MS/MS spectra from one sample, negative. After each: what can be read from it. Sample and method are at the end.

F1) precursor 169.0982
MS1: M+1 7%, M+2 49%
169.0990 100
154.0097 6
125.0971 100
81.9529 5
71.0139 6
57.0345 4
Composition C8H13N2O2-; not identified further. Retention 23.6 min. CE 40.

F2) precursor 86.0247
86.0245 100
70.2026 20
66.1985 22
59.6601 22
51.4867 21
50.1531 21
Tentative composition C3H4NO2-. Another ion of the same compound would help confirm this. The spectrum may be mixed. Retention 23.7 min. CE 40.

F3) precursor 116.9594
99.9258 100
Likely inorganic or metal-containing ion. The spectrum may be mixed. Retention 23.6 min. CE 40.

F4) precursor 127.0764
127.0764 100 C7H11O2- (precursor)
90.0568 10
83.0504 25 C5H7O-
C7H11O2-; most likely C7H12O2 as [M-H]-. No structure assigned. A better scan would help confirm this. The spectrum may be mixed. Retention 23.6 min. CE 40.
Chance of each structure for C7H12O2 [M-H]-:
  Cyclohexanecarboxylic acid, O=C(O)C1CCCCC1 (0.30)
  2-heptenoic acid, CCCCC=CC(=O)O (0.16)
  3-Methyl-2-hexenoic acid, CCCC(C)=CC(=O)O (0.05)
  other (0.49)

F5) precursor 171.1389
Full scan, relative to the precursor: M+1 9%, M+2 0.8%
171.1390 100 C10H19O2- (precursor)
153.0918 1
140.9517 1
127.1128 2 C8H15O-
127.0762 6 C7H11O2-
96.9600 6
59.0136 1 C2H3O2-
C10H19O2-; most likely C10H20O2 as [M-H]-. No structure assigned. Retention 23.5 min. CE 40.

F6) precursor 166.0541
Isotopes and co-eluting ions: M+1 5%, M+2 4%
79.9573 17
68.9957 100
Tentative composition C5H12NO3S-. A better scan would help confirm this. Much of the strong signal is not assigned to this ion. Retention 23.7 min. CE 40.

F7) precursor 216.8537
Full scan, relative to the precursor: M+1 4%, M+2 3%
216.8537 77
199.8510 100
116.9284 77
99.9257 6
Likely inorganic or metal-containing ion. Retention 23.5 min. CE 40.

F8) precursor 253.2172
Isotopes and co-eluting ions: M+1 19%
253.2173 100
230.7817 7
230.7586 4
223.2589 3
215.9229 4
Composition C16H29O2-; not identified further. Retention 23.5 min. CE 40.

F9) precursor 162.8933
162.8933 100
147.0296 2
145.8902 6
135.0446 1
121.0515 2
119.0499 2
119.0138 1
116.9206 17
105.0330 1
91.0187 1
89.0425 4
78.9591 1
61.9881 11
No annotation. The spectrum may be mixed. Retention 23.7 min. CE 40.

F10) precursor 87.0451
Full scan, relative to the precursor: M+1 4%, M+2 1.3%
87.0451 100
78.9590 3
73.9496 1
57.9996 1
Composition C4H7O2-; not identified further. Retention 23.5 min. CE 40.

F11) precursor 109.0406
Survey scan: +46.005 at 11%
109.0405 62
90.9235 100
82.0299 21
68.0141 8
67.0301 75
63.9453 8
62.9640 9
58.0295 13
C5H5N2O-; most likely C5H6N2O as [M-H]-. No structure assigned. Retention 23.5 min. CE 40.

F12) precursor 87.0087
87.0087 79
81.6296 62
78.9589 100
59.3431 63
Composition C3H3O3-; not identified further. Another ion of the same compound would help confirm this. The spectrum may be mixed. Retention 23.6 min. CE 40.

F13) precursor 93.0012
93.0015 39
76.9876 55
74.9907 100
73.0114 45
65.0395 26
Tentative composition C2H5O2S-. Another ion of the same compound would help confirm this. The spectrum may be mixed. Retention 23.5 min. CE 40.

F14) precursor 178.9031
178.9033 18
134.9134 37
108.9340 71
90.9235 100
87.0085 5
Likely inorganic or metal-containing ion. Retention 23.5 min. CE 40.

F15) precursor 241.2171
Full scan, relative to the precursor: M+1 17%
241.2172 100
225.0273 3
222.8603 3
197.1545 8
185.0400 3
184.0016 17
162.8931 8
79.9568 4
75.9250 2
C15H29O2-; most likely C15H30O2 as [M-H]-. No structure assigned. Retention 23.7 min. CE 40.

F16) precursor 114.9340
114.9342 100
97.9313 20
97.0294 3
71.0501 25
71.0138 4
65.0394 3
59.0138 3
No annotation. The spectrum may be mixed. Retention 23.5 min. CE 40.

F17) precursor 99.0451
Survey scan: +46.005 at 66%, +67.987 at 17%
99.0451 100 C5H7O2- (precursor)
80.9631 23
58.0295 13
57.0343 100 C3H5O-
C5H7O2-; most likely C5H8O2 as [M-H]-. No structure assigned. Retention 23.5 min. CE 40.

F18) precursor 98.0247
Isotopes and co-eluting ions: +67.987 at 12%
98.0247 100 C4H4NO2- (precursor)
72.7629 2
70.0296 3 C3H4NO-
Composition C4H4NO2-; not identified further. A better scan would help confirm this. Retention 23.6 min. CE 40.
Chance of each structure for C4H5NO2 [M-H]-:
  Succinimide, O=C1CCC(=O)N1 (0.31)
  methyl cyanoacetate, COC(=O)CC#N (0.04)
  2-hydroxy-1,2-dihydropyrrol-3-one, O=C1C=CNC1O (0.04)
  other (0.61)

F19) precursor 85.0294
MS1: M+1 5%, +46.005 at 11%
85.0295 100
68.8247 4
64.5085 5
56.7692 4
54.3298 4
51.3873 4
Composition C4H5O2-; not identified further. May be an in-source fragment. Retention 23.5 min. CE 40.

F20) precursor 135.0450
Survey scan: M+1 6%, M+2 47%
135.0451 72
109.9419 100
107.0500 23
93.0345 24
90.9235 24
C8H7O2-; most likely C8H8O2 as [M-H]-. No structure assigned. Retention 23.5 min. CE 40.

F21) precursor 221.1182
221.1188 56 C13H17O3- (precursor)
206.1267 24
137.0242 89 C7H5O3-
121.0296 8 C7H5O2-
93.0345 100 C6H5O-
91.0184 8
71.0502 9 C4H7O-
65.9771 5
[M-H]- of C13H18O3; a weak lead is Hexyl salicylate, CCCCCCOC(=O)c1ccccc1O or something close to it. Likely class: Benzene and substituted derivatives. The spectrum may be mixed. Retention 23.7 min. CE 40.
Chance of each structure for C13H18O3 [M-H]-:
  Hexyl salicylate, CCCCCCOC(=O)c1ccccc1O (0.41)
  other (0.59)

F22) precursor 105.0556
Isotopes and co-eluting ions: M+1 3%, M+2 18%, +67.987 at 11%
78.9590 38
61.0293 30 C2H5O2-
59.0137 100 C2H3O2-
[M-H]- of C4H10O3; a weak lead is Diethylene glycol, OCCOCCO or something close to it. Likely class: Organooxygen compounds. Retention 23.6 min. CE 40.
Chance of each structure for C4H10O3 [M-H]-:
  Diethylene glycol, OCCOCCO (0.47)
  other (0.53)

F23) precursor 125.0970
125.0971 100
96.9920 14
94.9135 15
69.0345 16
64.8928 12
C8H13O-; most likely C8H14O as [M-H]-. No structure assigned. The spectrum may be mixed. Retention 23.6 min. CE 40.

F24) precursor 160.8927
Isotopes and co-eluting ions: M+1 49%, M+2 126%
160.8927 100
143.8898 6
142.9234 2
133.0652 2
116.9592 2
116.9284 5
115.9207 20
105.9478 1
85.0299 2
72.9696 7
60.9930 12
Likely inorganic or metal-containing ion. Retention 23.6 min. CE 40.

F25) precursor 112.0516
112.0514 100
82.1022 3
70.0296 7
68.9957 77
C4H6N3O-; most likely C4H7N3O as [M-H]-. No structure assigned. Retention 23.7 min. CE 40.

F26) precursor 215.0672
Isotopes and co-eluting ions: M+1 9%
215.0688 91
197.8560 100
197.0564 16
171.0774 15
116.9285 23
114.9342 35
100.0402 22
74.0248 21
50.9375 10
Mass differences fit H2O to 197.0564, CO2 to 171.0774. Retention 23.7 min. CE 40.

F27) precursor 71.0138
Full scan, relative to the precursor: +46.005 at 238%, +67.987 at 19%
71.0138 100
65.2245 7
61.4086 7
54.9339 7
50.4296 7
Composition C3H3O2-; not identified further. May be an in-source fragment. Retention 23.6 min. CE 40.

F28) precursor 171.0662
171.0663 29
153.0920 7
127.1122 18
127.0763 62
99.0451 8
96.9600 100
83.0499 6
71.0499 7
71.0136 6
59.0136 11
Composition C8H11O4-; not identified further. The spectrum may be mixed. Retention 23.7 min. CE 40.

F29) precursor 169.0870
125.0970 100 C8H13O-
81.9530 4
71.0138 8 C3H3O2-
66.0347 5
57.0343 4 C3H5O-
C9H13O3-; most likely C9H14O3 as [M-H]-. No structure assigned. A better scan would help confirm this. The spectrum may be mixed. Retention 23.7 min. CE 40.
Chance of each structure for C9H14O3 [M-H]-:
  CC(=O)C1CC(C(=O)O)C1(C)C (0.13)
  2,2-dimethyl-4-oxocyclohexane-1-carboxylic acid, CC1(C)CC(=O)CCC1C(=O)O (0.07)
  3,3-dimethyl-4-oxocyclohexane-1-carboxylic acid, CC1(C)CC(C(=O)O)CCC1=O (0.04)
  2,2-dimethyl-5-oxocyclohexane-1-carboxylic acid, CC1(C)CCC(=O)CC1C(=O)O (0.04)
  1-methyl-2-oxabicyclo[2.2.2]octane-3-carboxylic acid, CC12CCC(CC1)C(C(=O)O)O2 (0.03)
  other (0.69)

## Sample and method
Instrument: Thermo Q Exactive HF-X Orbitrap
Study design: Untargeted metabolomics of mouse cortex and hippocampus compares normal daily sleep, rebound sleep after gentle sleep deprivation, and sickness sleep after LPS injection. All samples were collected at the same time of day to remove circadian effects.
Run type: pooled QC
Method: data-dependent MS/MS, negative mode
This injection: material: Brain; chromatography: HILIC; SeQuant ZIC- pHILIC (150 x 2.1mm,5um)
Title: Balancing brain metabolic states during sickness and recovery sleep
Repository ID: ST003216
